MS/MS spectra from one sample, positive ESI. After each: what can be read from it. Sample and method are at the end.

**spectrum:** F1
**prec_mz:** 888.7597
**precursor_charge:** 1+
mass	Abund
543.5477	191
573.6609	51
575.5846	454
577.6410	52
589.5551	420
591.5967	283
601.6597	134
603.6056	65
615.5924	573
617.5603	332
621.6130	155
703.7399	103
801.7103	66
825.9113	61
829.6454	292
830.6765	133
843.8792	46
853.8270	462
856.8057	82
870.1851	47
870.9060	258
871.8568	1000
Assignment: Tentative composition C53H103NNaO7+. Another ion of the same compound would help confirm this. Retention 3958 s.

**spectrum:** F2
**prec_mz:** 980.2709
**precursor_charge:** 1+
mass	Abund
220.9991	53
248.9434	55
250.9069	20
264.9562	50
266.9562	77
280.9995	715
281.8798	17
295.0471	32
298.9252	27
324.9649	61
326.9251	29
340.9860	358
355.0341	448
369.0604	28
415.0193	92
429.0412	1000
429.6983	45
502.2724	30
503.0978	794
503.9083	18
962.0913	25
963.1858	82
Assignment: Reads as siloxane background ion. A better scan would help confirm this. (p = 0.93). Retention 3982 s.

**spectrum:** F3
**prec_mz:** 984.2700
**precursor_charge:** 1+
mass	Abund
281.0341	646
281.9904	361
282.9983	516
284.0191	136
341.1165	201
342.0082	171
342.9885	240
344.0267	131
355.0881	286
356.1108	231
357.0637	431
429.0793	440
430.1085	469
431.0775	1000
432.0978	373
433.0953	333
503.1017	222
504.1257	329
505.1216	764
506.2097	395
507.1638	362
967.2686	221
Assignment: Reads as siloxane background ion. A better scan would help confirm this. (p = 0.93). Retention 3986 s.

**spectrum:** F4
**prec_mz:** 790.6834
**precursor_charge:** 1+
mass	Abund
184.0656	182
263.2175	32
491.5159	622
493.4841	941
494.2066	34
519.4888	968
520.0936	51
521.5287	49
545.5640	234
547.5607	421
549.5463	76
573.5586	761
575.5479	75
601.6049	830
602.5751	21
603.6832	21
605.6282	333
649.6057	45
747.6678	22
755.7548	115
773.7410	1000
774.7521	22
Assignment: The ion is C49H92NO6+. A better scan would help confirm this. Retention 3997 s.

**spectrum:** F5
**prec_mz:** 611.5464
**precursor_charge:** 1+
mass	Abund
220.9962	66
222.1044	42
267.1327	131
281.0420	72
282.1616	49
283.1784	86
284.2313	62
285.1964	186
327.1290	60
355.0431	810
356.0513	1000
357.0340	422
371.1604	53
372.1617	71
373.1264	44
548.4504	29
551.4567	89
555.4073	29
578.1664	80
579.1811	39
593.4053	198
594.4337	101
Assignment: Reads as siloxane background ion. A better scan would help confirm this. (p = 0.93). Retention 4002 s.

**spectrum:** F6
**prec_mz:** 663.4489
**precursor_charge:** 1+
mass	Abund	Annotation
95.0852	11
109.1007	13
439.2012	135	C26H32O4P+
495.2636	1000	C30H40O4P+
551.3258	625	C34H48O4P+
607.3882	150	C38H56O4P+ loss of C4H8
663.4455	14	precursor
Assignment: [M+H]+ of C42H63O4P, probably Tris(2,4-di-tert-butylphenyl)phosphate, CC(C)(C)c1ccc(OP(=O)(Oc2ccc(C(C)(C)C)cc2C(C)(C)C)Oc2ccc(C(C)(C)C)cc2C(C)(C)C)c(C(C)(C)C)c1. Class: Organic phosphoric acids and derivatives. (p = 0.80). Retention 4011 s.
Structure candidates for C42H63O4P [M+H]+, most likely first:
- Tris(2,4-di-tert-butylphenyl)phosphate, CC(C)(C)c1ccc(OP(=O)(Oc2ccc(C(C)(C)C)cc2C(C)(C)C)Oc2ccc(C(C)(C)C)cc2C(C)(C)C)c(C(C)(C)C)c1, p=80%
- tris(3,5-ditert-butylphenyl) phosphate, CC(C)(C)c1cc(OP(=O)(Oc2cc(C(C)(C)C)cc(C(C)(C)C)c2)Oc2cc(C(C)(C)C)cc(C(C)(C)C)c2)cc(C(C)(C)C)c1, p=4%
- not listed, p=16%

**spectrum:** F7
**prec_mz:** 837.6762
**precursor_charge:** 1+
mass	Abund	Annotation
146.9812	123	C2H5NaO4P+
184.0722	13
614.6205	25
632.6313	25
653.5932	22
654.6133	1000
778.6052	382	C44H86NNaO6P+ loss of C3H9N
837.6780	25	precursor
Assignment: Probably SM 42:1;O2, C47H95N2O6P, as [M+Na]+. (p = 0.83). Retention 4017 s.

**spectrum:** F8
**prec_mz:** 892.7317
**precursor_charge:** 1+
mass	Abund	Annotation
285.2038	41	C16H29O4+
311.2159	41
337.3040	39
545.5341	34
547.5126	74
571.5475	425
573.5554	862	C39H73O2+
575.5411	42
577.5967	238
591.5675	83	C39H75O3+
593.5814	229	C39H77O3+
595.4973	160
597.5666	172
599.5599	57	C37H75O5+
618.7584	31
619.5983	616	C41H79O3+
621.5482	249	C42H71NO2+•
623.5815	67
625.5634	46
857.7971	94
875.7368	1000
876.4487	37
Assignment: Tentative composition C57H98NO6+. (p = 0.87). Retention 4027 s.

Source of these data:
Source: Mus musculus
Acquired on: LTQ Orbitrap Velos
Time: 7 days
Material: lung
Method: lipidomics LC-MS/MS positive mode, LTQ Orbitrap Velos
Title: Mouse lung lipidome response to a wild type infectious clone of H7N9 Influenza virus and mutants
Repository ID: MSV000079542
